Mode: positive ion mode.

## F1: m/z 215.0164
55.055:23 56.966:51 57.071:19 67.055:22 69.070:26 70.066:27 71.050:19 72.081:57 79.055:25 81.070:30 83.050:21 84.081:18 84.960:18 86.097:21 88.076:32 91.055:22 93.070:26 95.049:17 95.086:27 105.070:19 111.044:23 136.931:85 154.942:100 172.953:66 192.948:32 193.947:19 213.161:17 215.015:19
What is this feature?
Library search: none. Formula: undetermined. Observed at 108 s.

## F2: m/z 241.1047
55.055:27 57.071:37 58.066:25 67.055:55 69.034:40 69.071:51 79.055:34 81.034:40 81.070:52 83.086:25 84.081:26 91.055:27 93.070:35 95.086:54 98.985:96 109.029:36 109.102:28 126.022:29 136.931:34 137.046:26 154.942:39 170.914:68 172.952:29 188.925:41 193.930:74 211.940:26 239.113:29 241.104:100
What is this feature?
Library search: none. Formula: undetermined. Fragments with one fitting formula: 109.102 C8H13+, 95.086 C7H11+, 91.055 C7H7+, 84.081 C5H10N+, 83.086 C6H11+, 81.070 C6H9+, 79.055 C6H7+, 69.071 C5H9+, 69.034 C4H5O+, 67.055 C5H7+, 58.066 C3H8N+, 57.071 C4H9+, 55.055 C4H7+. Often a marker: 91.055 (benzyl or tropylium), 84.081 (lysine or pipecolate immonium); isomers are possible. Observed at 108 s.

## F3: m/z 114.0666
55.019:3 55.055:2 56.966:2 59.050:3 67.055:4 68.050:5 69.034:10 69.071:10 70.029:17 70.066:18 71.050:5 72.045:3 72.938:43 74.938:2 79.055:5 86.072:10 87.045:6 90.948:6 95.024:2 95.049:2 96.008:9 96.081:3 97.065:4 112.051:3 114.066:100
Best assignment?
Ion formula probably C4H8N3O+. This scan alone may not settle the call. Observed at 110 s.

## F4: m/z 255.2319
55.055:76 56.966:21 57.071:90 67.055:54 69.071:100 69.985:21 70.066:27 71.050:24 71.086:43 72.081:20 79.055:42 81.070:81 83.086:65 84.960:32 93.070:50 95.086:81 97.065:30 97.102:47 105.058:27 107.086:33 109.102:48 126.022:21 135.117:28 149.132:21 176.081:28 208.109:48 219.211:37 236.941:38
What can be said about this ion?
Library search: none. Formula: undetermined. Losses from the precursor: 2 H2O to 219.211. Fragments with one fitting formula: 109.102 C8H13+, 97.102 C7H13+, 97.065 C6H9O+, 95.086 C7H11+, 83.086 C6H11+, 81.070 C6H9+, 71.086 C5H11+, 71.050 C4H7O+, 69.071 C5H9+, 67.055 C5H7+, 57.071 C4H9+, 55.055 C4H7+. Observed at 110 s.

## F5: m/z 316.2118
56.966:9 57.071:9[C4H9+] 69.070:13[C5H9+] 70.066:31[C4H8N+] 79.055:13[C6H7+] 81.034:10[C5H5O+] 81.070:12[C6H9+] 84.045:12[C4H6NO+] 84.081:28[C5H10N+] 85.029:17[C4H5O2+] 85.065:16[C5H9O+] 86.097:22[C5H12N+] 93.070:9[C7H9+] 99.045:27[C5H7O2+] 102.092:14[C5H12NO+] 104.107:14[C5H14NO+] 115.039:20[C5H7O3+] 136.931:15 137.046:13[C4H9O5+] 154.942:18 159.065:28[C7H11O4+] 176.092:15[C7H14NO4+] 196.953:12 216.123:59[C10H18NO4+] 217.127:10 294.069:26 300.145:10 316.212:100[C16H30NO5+ (precursor)]
Best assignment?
Ion C16H30NO5+, likely [M+H]+ of C16H29NO5; structure open. Observed at 110 s.
Candidates for C16H29NO5 [M+H]+, with the chance of each: COC(=O)CCC(=O)OCCN1C(C)(C)CC(O)CC1(C)C (0.48); C=C(CC(=O)OC)OOCCN1C(C)(C)CC(O)CC1(C)C (0.12); something else (0.40)

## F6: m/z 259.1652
56.050:15[C3H6N+] 56.966:14 67.055:13[C5H7+] 69.071:15[C5H9+] 70.066:21[C4H8N+] 79.055:17[C6H7+] 81.034:14[C5H5O+] 81.071:16[C6H9+] 84.045:28[C4H6NO+] 84.081:20[C5H10N+] 85.029:20[C4H5O2+] 86.097:37[C5H12N+] 95.086:19[C7H11+] 98.060:13[C5H8NO+] 98.985:39 104.107:58[C5H14NO+] 109.029:16[C6H5O2+] 130.050:37[C5H8NO3+] 168.138:50[C10H18NO+ loss of C2H5NO3] 196.133:100[C11H18NO2+ loss of CH5NO2] 197.137:12 214.144:33[C11H20NO3+ loss of CH3NO] 234.951:75 236.941:27 240.054:13 242.138:62[C12H20NO4+ loss of NH3] 256.940:15 259.168:22[C12H23N2O4+ (precursor)]
Which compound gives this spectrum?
Ion formula probably C12H23N2O4+. Class: Carboxylic acids and derivatives. Observed at 111 s.

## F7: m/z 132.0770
84.045:4 86.097:50 87.056:4[C3H7N2O+ loss of CH3NO] 87.100:4 90.055:100[C3H8NO2+ loss of CH2N2] 91.059:3 122.019:6 132.077:57[C4H10N3O2+ (precursor)]
What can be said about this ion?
Likely Creatine, CN(CC(=O)O)C(=N)N (C4H9N3O2, [M+H]+). Class: Carboxylic acids and derivatives. Observed at 111 s.
Candidates for C4H9N3O2 [M+H]+, with the chance of each: Creatine, CN(CC(=O)O)C(=N)N (0.87); something else (0.13)

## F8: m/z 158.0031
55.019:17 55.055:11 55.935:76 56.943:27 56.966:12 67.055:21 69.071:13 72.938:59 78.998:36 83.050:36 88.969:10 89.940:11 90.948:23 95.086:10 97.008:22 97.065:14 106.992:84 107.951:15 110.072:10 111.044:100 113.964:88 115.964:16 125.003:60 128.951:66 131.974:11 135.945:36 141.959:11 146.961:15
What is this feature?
Likely inorganic or metal-containing ion. Observed at 111 s.

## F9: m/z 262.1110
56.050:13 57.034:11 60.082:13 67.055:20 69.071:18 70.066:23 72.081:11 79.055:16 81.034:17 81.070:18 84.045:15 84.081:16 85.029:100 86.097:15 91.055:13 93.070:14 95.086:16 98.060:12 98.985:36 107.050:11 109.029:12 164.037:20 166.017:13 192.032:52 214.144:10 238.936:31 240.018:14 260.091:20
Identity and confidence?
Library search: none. Formula: undetermined. Fragments with one fitting formula: 98.060 C5H8NO+, 95.086 C7H11+, 93.070 C7H9+, 91.055 C7H7+, 86.097 C5H12N+, 85.029 C4H5O2+, 84.081 C5H10N+, 84.045 C4H6NO+, 81.070 C6H9+, 81.034 C5H5O+, 79.055 C6H7+, 72.081 C4H10N+, 70.066 C4H8N+, 69.071 C5H9+, 67.055 C5H7+, 60.082 C3H10N+, 57.034 C3H5O+, 56.050 C3H6N+. Often a marker: 85.029 (the acylcarnitine marker), 84.081 (lysine or pipecolate immonium), 84.045 (glutamate or glutamine fragment); isomers are possible. Observed at 114 s.

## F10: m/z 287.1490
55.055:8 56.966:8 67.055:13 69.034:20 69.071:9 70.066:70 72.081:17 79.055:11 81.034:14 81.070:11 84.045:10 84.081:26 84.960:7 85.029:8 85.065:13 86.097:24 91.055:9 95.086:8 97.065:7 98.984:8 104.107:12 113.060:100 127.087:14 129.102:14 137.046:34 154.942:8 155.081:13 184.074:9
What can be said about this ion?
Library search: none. Formula: undetermined. Fragments with one fitting formula: 104.107 C5H14NO+, 97.065 C6H9O+, 95.086 C7H11+, 91.055 C7H7+, 86.097 C5H12N+, 85.065 C5H9O+, 85.029 C4H5O2+, 84.081 C5H10N+, 84.045 C4H6NO+, 81.070 C6H9+, 81.034 C5H5O+, 79.055 C6H7+, 72.081 C4H10N+, 70.066 C4H8N+, 69.071 C5H9+, 69.034 C4H5O+, 67.055 C5H7+, 55.055 C4H7+. Often a marker: 84.081 (lysine or pipecolate immonium), 70.066 (proline immonium); isomers are possible. Observed at 114 s.

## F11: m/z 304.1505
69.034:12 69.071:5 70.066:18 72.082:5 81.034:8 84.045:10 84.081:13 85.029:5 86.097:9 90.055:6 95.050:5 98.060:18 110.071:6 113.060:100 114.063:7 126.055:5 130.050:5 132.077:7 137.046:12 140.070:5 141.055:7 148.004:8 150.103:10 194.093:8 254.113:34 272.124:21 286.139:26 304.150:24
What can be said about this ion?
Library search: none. Tentative formulas, best first: C12H22N3O6+, score 0.78. Top candidate: [M+H]+ of C12H21N3O6. Assuming C12H22N3O6+: assigned ions: 286.139 C12H20N3O5+, 272.124 C11H18N3O5+, 254.113 C11H16N3O4+, 194.093 C9H12N3O2+, 150.103 C8H12N3+, 141.055 C7H9O3+, 140.070 C7H10NO2+, 132.077 C4H10N3O2+, 130.050 C5H8NO3+, 126.055 C6H8NO2+, 113.060 C6H9O2+, 110.071 C5H8N3+, 98.060 C5H8NO+, 95.050 C6H7O+, 90.055 C3H8NO2+, 86.097 C5H12N+, 85.029 C4H5O2+, 84.081 C5H10N+, 84.045 C4H6NO+, 81.034 C5H5O+, 72.082 C4H10N+, 70.066 C4H8N+, 69.071 C5H9+, 69.034 C4H5O+. Observed at 116 s.

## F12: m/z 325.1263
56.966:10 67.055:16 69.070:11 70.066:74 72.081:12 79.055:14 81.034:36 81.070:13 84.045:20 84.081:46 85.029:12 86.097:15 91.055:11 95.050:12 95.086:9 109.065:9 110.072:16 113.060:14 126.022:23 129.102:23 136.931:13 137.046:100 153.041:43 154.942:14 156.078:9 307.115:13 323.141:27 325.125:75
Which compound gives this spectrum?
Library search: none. Formula: undetermined. Fragments with one fitting formula: 110.072 C5H8N3+, 95.086 C7H11+, 95.050 C6H7O+, 91.055 C7H7+, 86.097 C5H12N+, 85.029 C4H5O2+, 84.081 C5H10N+, 84.045 C4H6NO+, 81.070 C6H9+, 81.034 C5H5O+, 79.055 C6H7+, 72.081 C4H10N+, 70.066 C4H8N+, 69.070 C5H9+, 67.055 C5H7+. Often a marker: 110.072 (histidine immonium), 86.097 (leucine or isoleucine immonium), 84.081 (lysine or pipecolate immonium); isomers are possible. Observed at 116 s.

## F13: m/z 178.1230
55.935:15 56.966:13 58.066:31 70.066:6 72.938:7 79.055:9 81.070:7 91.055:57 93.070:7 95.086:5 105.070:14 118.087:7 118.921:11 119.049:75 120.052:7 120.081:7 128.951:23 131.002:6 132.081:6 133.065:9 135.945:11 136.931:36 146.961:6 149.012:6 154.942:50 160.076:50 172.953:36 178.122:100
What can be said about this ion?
Ion formula C11H16NO+; adduct and structure open. This scan alone may not settle the call. Observed at 117 s.

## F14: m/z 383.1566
55.055:5[C4H7+] 60.045:8[C2H6NO+] 67.055:5[C5H7+] 69.070:10[C5H9+] 70.066:72[C4H8N+] 71.069:6 72.081:23[C4H10N+] 79.055:8[C6H7+] 81.034:10[C5H5O+] 84.045:15[C4H6NO+] 84.081:52[C5H10N+] 86.097:20[C5H12N+] 95.061:5[C5H7N2+] 97.065:38[C6H9O+] 104.107:12[C5H14NO+] 110.072:27 114.066:12 129.102:25[C6H13N2O+] 130.050:6[C5H8NO3+] 132.077:15 136.062:5 137.046:100[C4H9O5+] 138.049:5 156.077:8 184.073:11 251.114:73 252.072:7 252.116:7
What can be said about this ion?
Ion formula probably C19H24N2NaO5+. Another ion of the same compound would help confirm this. Observed at 117 s.

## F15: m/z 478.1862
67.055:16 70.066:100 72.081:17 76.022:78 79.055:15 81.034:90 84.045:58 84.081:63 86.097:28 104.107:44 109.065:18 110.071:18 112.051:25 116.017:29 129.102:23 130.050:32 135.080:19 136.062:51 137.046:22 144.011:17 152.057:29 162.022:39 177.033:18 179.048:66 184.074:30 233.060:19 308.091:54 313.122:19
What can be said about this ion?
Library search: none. Formula: undetermined. Fragments with one fitting formula: 130.050 C5H8NO3+, 112.051 C4H6N3O+, 110.071 C5H8N3+, 104.107 C5H14NO+, 86.097 C5H12N+, 84.081 C5H10N+, 84.045 C4H6NO+, 81.034 C5H5O+, 79.055 C6H7+, 72.081 C4H10N+, 70.066 C4H8N+, 67.055 C5H7+. Often a marker: 110.071 (histidine immonium), 104.107 (choline), 84.081 (lysine or pipecolate immonium); isomers are possible. Observed at 117 s.

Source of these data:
Organism: Mus musculus
Instrument: Q Exactive
Extract: methanol-water (1:1)
Latitude and longitude as deposited: 35.19 N, 97.44 W
Method: C8 column, positive mode, Q Exactive
Material: heart slices
Title: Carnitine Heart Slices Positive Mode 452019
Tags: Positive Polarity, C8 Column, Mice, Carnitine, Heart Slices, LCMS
